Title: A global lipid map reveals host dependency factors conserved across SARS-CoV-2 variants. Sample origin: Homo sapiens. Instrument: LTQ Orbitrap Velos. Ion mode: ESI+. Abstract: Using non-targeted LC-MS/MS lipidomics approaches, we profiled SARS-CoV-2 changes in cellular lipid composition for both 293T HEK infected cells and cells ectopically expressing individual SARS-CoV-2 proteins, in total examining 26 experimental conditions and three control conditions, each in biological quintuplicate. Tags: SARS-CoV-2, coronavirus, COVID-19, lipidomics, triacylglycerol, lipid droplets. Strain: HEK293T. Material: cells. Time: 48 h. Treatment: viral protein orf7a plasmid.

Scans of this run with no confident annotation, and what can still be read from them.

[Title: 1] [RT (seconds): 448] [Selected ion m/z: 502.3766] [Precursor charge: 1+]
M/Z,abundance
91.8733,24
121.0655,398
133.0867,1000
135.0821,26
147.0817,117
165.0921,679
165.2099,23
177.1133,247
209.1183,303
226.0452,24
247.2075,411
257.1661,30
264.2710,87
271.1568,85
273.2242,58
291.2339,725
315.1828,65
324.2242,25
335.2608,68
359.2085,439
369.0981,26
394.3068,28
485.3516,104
[M+NH4]+ of C27H48O7; a weak lead is CCCCCCCCCc1ccc(OCCOCCOCCOCCOCCOCCO)cc1 or something close to it.
Candidates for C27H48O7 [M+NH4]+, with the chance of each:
CCCCCCCCCc1ccc(OCCOCCOCCOCCOCCOCCO)cc1 0.37
CCCCCCC(C)(C)c1ccc(OCCOCCOCCOCCOCCOCCO)cc1 0.29
CCC(C)CCC(CC)c1ccc(OCCOCCOCCOCCOCCOCCO)cc1 0.04
something else 0.30
Peak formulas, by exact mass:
121.0655 = C8H9O+
147.0817 = C10H11O+
165.0921 = C10H13O2+
209.1183 = C12H17O3+
247.2075 = C17H27O+
264.2710 = C18H34N+
315.1828 = C16H27O6+
359.2085 = C18H31O7+
485.3516 = C27H49O7+ loss of NH3

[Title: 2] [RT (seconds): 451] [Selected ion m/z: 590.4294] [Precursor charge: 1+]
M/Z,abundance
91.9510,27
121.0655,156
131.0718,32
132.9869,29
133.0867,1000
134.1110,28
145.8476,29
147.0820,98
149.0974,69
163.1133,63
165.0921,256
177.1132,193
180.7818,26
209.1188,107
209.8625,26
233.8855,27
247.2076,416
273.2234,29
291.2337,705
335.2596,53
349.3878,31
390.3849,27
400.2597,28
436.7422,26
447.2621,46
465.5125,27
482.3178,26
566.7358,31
[M+NH4]+ of C31H56O9; a weak lead is CCCCCCCCCc1ccc(OCCOCCOCCOCCOCCOCCOCCOCCO)cc1 or something close to it.
Candidates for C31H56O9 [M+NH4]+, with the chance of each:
CCCCCCCCCc1ccc(OCCOCCOCCOCCOCCOCCOCCOCCO)cc1 0.29
CCC(C)CCC(CC)c1ccc(OCCOCCOCCOCCOCCOCCOCCOCCO)cc1 0.04
CCCCCCC(C)(C)c1ccc(OCCOCCOCCOCCOCCOCCOCCOCCO)cc1 0.04
CCCCC(CCCC)c1ccc(OCCOCCOCCOCCOCCOCCOCCOCCO)cc1 0.03
something else 0.60
Peak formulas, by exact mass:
121.0655 = C8H9O+
147.0820 = C10H11O+
149.0974 = C10H13O+
163.1133 = C11H15O+
165.0921 = C10H13O2+
209.1188 = C12H17O3+
247.2076 = C17H27O+
291.2337 = C19H31O2+
447.2621 = C22H39O9+

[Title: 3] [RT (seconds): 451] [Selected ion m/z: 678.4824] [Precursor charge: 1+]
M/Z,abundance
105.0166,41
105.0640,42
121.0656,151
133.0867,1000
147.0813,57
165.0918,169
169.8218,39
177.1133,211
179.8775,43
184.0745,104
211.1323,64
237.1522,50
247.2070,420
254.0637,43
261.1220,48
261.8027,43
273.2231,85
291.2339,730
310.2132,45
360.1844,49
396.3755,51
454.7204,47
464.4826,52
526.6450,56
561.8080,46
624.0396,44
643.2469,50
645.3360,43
[M+NH4]+ of C35H64O11; a weak lead is CCCCCCCCCc1ccc(OCCOCCOCCOCCOCCOCCOCCOCCOCCOCCO)cc1 or something close to it. Likely class: Phenol ethers.
Candidates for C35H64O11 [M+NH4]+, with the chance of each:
CCCCCCCCCc1ccc(OCCOCCOCCOCCOCCOCCOCCOCCOCCOCCO)cc1 0.34
CC(C)CC(C)CC(C)c1ccc(OCCOCCOCCOCCOCCOCCOCCOCCOCCOCCO)cc1 0.06
CCC(C)CCC(CC)c1ccc(OCCOCCOCCOCCOCCOCCOCCOCCOCCOCCO)cc1 0.06
CCCCCCC(C)(C)c1ccc(OCCOCCOCCOCCOCCOCCOCCOCCOCCOCCO)cc1 0.04
CC(C)CCCCCCc1ccc(OCCOCCOCCOCCOCCOCCOCCOCCOCCOCCO)cc1 0.03
something else 0.47
Peak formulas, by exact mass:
121.0656 = C8H9O+
133.0867 = C6H13O3+
147.0813 = C10H11O+
165.0918 = C10H13O2+
177.1133 = C8H17O4+
184.0745 = C9H12O4+•
247.2070 = C17H27O+
273.2231 = C19H29O+
291.2339 = C19H31O2+

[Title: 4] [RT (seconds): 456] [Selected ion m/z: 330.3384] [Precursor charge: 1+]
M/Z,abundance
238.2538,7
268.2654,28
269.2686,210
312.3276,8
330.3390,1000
Composition C20H44NO2+; not identified further. This scan alone may not settle the call.

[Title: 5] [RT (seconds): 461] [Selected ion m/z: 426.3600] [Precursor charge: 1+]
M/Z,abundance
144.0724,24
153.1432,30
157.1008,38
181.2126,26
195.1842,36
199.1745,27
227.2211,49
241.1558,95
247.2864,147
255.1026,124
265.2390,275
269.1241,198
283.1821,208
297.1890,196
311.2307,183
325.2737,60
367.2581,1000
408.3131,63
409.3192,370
Tentative composition C25H48NO4+. This scan alone may not settle the call. Some main peaks are unassigned, so the spectrum may be mixed.

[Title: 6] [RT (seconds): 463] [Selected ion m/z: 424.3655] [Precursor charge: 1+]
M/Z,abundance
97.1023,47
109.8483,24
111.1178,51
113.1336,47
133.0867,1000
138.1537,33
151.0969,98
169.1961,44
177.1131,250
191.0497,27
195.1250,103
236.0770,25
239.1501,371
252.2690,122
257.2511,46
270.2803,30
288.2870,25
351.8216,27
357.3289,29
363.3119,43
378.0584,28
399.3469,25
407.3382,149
[M+NH4]+ of C22H46O6; probably Laureth-5, CCCCCCCCCCCCOCCOCCOCCOCCOCCO or a near isomer.
Candidates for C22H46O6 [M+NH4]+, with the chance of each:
Laureth-5, CCCCCCCCCCCCOCCOCCOCCOCCOCCO 0.76
something else 0.24
Peak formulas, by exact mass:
97.1023 = C7H13+
111.1178 = C8H15+
113.1336 = C8H17+
151.0969 = C6H15O4+
169.1961 = C12H25+
239.1501 = C10H23O6+
363.3119 = C20H43O5+ loss of C2H7NO
407.3382 = C22H47O6+ loss of NH3

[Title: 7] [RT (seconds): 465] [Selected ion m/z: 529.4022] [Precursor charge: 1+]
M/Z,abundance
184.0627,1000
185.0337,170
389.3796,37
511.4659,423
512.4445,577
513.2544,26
Tentative composition C32H53N2O4+. This scan alone may not settle the call.

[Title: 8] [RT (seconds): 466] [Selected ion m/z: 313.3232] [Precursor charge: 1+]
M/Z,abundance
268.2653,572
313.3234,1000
Ion C19H41N2O+, likely [M+H]+ of C19H40N2O; structure open.
Candidates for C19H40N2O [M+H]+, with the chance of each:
N-[3-(dimethylamino)propyl]tetradecanamide, CCCCCCCCCCCCCC(=O)NCCCN(C)C 0.43
N-[3-(dimethylamino)propyl]-2-hexyloctanamide, CCCCCCC(CCCCCC)C(=O)NCCCN(C)C 0.07
N-[2-(dimethylamino)ethyl]-N-methyltetradecanamide, CCCCCCCCCCCCCC(=O)N(C)CCN(C)C 0.05
N-[2-(dimethylamino)ethyl]pentadecanamide, CCCCCCCCCCCCCCC(=O)NCCN(C)C 0.04
something else 0.41
Peak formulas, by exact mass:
268.2653 = C17H34NO+ loss of C2H7N
313.3234 = precursor

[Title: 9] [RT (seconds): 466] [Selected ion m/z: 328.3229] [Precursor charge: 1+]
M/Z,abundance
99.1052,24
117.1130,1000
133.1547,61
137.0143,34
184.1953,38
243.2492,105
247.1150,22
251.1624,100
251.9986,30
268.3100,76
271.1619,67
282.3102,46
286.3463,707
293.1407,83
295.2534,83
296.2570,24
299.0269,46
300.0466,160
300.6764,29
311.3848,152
Tentative composition C20H42NO2+. Some main peaks are unassigned, so the spectrum may be mixed.

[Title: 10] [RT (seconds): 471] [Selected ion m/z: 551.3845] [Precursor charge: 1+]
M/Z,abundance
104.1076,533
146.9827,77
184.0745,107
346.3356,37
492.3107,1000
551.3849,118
Tentative composition C32H52N2NaO4+. This ion alone may not settle the call.
Peak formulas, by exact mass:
104.1076 = C5H14NO+
184.0745 = C10H11NNaO+
492.3107 = C29H43NNaO4+ loss of C3H9N
551.3849 = precursor

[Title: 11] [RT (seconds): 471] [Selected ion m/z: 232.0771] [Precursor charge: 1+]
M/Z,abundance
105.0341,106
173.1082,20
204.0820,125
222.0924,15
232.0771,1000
[M+H-H2O]+ of C16H11NO2, probably 2-Cyano-3,3-diphenylacrylic acid, N#CC(C(=O)O)=C(c1ccccc1)c1ccccc1.
Candidates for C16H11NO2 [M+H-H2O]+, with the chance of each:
2-Cyano-3,3-diphenylacrylic acid, N#CC(C(=O)O)=C(c1ccccc1)c1ccccc1 0.78
something else 0.22
Peak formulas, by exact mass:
105.0341 = C7H5O+
204.0820 = C15H10N+ loss of CO
232.0771 = precursor

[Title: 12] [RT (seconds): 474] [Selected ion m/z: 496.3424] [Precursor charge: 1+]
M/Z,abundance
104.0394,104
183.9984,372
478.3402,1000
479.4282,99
Tentative composition C24H51NO7P+. May be an in-source fragment. Some main peaks are unassigned, so the spectrum may be mixed.

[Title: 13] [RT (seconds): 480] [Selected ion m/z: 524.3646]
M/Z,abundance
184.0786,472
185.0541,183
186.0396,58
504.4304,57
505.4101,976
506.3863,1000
Tentative composition C26H53NO7P+. What was isolated is the M+2 isotope of that ion.

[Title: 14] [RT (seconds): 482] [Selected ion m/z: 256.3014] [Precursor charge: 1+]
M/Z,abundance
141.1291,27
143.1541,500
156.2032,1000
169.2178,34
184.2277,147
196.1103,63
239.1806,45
Tentative composition C17H38N+. Some main peaks are unassigned, so the spectrum may be mixed.

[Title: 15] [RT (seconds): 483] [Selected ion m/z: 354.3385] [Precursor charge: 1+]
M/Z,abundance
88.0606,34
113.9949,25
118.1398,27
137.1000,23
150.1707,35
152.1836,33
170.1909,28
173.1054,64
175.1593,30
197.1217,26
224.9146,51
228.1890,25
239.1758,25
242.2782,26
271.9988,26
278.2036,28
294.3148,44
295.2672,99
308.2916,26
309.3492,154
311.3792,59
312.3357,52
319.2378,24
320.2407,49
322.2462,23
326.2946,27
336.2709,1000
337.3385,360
Tentative composition C22H44NO2+. Some main peaks are unassigned, so the spectrum may be mixed.

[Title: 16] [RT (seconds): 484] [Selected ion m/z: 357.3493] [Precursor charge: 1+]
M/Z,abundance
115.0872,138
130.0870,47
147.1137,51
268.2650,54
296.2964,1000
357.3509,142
Ion C21H45N2O2+, likely [M+H]+ of C21H44N2O2; structure open.
Candidates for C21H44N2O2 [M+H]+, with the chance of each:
3-(hexadecanoylamino)-N,N-dimethylpropan-1-amine oxide, CCCCCCCCCCCCCCCC(=O)NCCC[N+](C)(C)[O-] 0.15
N-[3-(2-hydroxyethylamino)propyl]hexadecanamide, CCCCCCCCCCCCCCCC(=O)NCCCNCCO 0.07
something else 0.78
Peak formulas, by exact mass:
115.0872 = C5H11N2O+
130.0870 = C6H12NO2+
147.1137 = C6H15N2O2+
268.2650 = C17H34NO+ loss of C4H11NO
296.2964 = C19H38NO+ loss of C2H7NO
357.3509 = precursor

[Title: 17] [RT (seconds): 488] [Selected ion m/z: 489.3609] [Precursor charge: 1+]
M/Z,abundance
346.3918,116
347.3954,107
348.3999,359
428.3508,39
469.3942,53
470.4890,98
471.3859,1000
Tentative composition C30H49O5+. This scan alone may not settle the call. Some main peaks are unassigned, so the spectrum may be mixed.

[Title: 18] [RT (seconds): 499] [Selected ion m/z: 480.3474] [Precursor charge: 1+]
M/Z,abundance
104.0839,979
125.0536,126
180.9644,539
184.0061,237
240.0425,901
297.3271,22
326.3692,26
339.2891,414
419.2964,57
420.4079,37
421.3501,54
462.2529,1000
Composition C24H51NO6P+; not identified further. This scan alone may not settle the call.

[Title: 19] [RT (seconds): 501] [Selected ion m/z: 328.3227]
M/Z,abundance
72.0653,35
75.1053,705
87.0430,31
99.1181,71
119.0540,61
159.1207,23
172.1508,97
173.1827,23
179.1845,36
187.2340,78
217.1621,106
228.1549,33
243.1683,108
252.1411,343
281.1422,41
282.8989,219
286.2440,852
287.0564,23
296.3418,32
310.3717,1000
Composition C20H42NO2+; not identified further. Some main peaks are unassigned, so the spectrum may be mixed.
